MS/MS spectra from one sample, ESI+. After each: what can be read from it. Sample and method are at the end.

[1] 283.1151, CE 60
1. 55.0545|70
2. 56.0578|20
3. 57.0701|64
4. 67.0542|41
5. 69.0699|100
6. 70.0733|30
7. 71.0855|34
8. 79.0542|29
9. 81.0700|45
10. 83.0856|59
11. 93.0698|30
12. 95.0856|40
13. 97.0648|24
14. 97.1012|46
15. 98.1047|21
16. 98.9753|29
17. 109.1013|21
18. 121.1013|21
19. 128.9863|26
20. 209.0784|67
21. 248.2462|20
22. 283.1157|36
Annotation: C12H20NaO6+; most likely C12H20O6 as [M+Na]+. No structure assigned. A better scan would help confirm this. Retention 4.4 min.

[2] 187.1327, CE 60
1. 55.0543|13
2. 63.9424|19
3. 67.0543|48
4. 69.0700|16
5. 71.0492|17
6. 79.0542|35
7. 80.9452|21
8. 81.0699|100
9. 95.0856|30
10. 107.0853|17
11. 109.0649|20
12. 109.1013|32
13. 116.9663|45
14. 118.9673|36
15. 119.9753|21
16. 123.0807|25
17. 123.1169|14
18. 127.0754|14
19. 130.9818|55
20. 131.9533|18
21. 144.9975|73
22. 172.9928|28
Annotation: Neutral losses: CH2O2 + H2O to 123.1169. C10H19O3+; most likely C10H18O3 as [M+H]+. No structure assigned. Retention 4.4 min.

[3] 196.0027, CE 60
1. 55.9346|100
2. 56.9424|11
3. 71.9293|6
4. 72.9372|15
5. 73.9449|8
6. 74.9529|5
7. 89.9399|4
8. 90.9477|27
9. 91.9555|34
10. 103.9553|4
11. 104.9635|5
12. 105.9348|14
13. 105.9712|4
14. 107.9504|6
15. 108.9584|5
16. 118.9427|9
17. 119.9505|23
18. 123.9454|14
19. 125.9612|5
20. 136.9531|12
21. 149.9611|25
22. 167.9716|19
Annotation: Likely inorganic or metal-containing ion. Retention 4.3 min.

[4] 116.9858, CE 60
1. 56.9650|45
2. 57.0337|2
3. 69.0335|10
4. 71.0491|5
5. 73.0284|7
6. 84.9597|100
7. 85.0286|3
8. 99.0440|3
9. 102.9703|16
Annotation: Likely inorganic or metal-containing ion. Retention 4.4 min.

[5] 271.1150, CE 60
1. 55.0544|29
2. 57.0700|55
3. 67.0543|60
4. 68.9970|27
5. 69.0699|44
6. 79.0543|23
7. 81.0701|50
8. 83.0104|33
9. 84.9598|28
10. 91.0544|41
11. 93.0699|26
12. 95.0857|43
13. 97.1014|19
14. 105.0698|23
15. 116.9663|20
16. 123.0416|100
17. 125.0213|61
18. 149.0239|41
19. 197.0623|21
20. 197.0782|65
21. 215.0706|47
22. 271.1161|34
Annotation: Tentative composition C11H20NaO6+. Retention 4.4 min.

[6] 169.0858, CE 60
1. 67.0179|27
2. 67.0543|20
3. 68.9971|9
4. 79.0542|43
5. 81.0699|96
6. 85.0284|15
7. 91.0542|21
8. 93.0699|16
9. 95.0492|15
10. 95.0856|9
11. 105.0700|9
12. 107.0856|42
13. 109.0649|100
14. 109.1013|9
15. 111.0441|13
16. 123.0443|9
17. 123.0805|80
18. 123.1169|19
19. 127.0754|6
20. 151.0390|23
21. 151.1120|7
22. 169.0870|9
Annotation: Neutral losses: CH2O2 to 123.0805, C2H4O2 to 109.0649. C9H13O3+; most likely C9H12O3 as [M+H]+. No structure assigned. The spectrum may be mixed. Retention 4.4 min.

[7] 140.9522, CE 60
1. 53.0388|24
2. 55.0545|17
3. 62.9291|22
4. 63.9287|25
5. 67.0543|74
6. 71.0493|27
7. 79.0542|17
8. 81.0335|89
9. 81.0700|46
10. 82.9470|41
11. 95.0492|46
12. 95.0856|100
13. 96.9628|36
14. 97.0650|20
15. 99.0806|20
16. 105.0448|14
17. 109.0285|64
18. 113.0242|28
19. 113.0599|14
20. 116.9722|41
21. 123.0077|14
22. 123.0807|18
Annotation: Neutral losses: CO2 to 96.9628. Retention 4.4 min.

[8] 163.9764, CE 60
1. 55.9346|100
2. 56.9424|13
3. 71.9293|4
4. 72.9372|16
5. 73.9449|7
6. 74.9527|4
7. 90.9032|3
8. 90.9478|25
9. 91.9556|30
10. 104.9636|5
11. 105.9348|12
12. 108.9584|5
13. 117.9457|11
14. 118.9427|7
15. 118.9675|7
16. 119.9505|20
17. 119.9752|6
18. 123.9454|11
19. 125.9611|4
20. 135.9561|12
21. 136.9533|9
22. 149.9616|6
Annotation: Likely inorganic or metal-containing ion. Retention 4.4 min.

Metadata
Acquired on: Thermo Q Exactive Orbitrap
Method: positive mode, data-dependent top5 MS2
Run type: pooled QC
This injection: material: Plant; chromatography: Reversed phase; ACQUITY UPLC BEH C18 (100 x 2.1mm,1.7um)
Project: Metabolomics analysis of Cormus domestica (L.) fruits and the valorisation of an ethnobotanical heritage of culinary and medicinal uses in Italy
